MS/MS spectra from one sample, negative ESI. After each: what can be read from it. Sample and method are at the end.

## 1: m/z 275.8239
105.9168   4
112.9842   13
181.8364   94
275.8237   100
Reads as inorganic or metal-containing ion. Estimated probability 0.65. Retention time: 31.3 min. Collision energy 21.5.

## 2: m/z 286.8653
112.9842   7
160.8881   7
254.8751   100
Reads as inorganic or metal-containing ion. A better scan would help confirm this. Estimated probability 0.78. Retention time: 31.3 min. Collision energy 21.5.

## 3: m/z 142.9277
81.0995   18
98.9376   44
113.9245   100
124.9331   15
Reads as inorganic or metal-containing ion. Estimated probability 0.65. Retention time: 31.3 min. Collision energy 21.5.

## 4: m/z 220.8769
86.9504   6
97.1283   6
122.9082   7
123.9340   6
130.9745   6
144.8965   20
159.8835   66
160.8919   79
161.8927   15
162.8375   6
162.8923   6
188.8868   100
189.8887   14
Reads as inorganic or metal-containing ion. Estimated probability 0.80. Retention time: 31.3 min. Collision energy 21.5.

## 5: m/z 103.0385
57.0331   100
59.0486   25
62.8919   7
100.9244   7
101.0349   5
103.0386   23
Neutral losses: CO2 to 59.0486, CH2O2 to 57.0331. No confident formula. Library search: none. Retention time: 31.3 min. Collision energy 21.5.

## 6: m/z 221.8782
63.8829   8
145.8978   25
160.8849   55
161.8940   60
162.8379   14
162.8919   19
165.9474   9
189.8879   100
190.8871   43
Reads as inorganic or metal-containing ion. Estimated probability 0.80. Retention time: 31.3 min. Collision energy 21.5.

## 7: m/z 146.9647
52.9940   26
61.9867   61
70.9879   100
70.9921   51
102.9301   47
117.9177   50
Reads as inorganic or metal-containing ion. A better scan would help confirm this. Estimated probability 0.78. The spectrum may be mixed. Retention time: 31.3 min. Collision energy 21.5.

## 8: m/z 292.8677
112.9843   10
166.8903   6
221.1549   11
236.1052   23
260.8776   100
Reads as inorganic or metal-containing ion. Estimated probability 0.80. Retention time: 31.3 min. Collision energy 21.5.

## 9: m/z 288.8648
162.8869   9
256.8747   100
Reads as inorganic or metal-containing ion. Estimated probability 0.65. Retention time: 31.4 min. Collision energy 21.5.

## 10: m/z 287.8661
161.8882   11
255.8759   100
Reads as inorganic or metal-containing ion. A better scan would help confirm this. Estimated probability 0.78. Retention time: 31.4 min. Collision energy 21.5.

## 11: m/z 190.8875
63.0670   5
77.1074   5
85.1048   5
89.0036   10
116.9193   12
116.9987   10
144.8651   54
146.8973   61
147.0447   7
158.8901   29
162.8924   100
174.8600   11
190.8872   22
Reads as inorganic or metal-containing ion. Estimated probability 0.80. The spectrum may be mixed. Retention time: 31.4 min. Collision energy 21.5.

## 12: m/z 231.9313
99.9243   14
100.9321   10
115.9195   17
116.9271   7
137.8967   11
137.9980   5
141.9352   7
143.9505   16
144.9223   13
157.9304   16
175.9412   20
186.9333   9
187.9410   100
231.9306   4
Reads as inorganic or metal-containing ion. Estimated probability 0.80. Retention time: 31.4 min. Collision energy 21.5.

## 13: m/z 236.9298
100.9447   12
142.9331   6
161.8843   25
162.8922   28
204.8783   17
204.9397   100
Reads as inorganic or metal-containing ion. Estimated probability 0.80. Retention time: 31.4 min. Collision energy 21.5.

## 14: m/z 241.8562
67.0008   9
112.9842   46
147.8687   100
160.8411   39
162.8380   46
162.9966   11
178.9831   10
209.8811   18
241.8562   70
Reads as inorganic or metal-containing ion. Estimated probability 0.80. Retention time: 31.4 min. Collision energy 21.5.

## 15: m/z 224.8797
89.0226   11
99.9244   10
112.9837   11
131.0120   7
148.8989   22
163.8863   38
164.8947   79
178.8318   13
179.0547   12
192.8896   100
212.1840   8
Reads as inorganic or metal-containing ion. Estimated probability 0.80. The spectrum may be mixed. Retention time: 31.4 min. Collision energy 21.5.

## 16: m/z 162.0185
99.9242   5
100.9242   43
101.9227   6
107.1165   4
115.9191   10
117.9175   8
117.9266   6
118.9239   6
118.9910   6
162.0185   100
Reads as inorganic or metal-containing ion. Estimated probability 0.80. The spectrum may be mixed. Retention time: 31.4 min. Collision energy 21.5.

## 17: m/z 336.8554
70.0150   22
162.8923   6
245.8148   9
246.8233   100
Reads as inorganic or metal-containing ion. Estimated probability 0.80. Retention time: 31.4 min. Collision energy 21.5.

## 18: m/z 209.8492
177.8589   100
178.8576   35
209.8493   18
Reads as inorganic or metal-containing ion. A better scan would help confirm this. Estimated probability 0.78. Retention time: 31.4 min. Collision energy 21.5.

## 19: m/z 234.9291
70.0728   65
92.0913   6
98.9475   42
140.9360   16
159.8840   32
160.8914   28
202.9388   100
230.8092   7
Reads as inorganic or metal-containing ion. Estimated probability 0.80. Retention time: 31.5 min. Collision energy 21.5.

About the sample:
Source: Solanum lycopersicum
Acquired on: Thermo Q Exactive Plus Orbitrap
Run details: extract: isopropanol/chloroform/methanol lipid extraction; material: roots; method: C30 reversed phase, negative mode; treatment: hypoxia (48 h waterlogging); strain: Moneymaker
Data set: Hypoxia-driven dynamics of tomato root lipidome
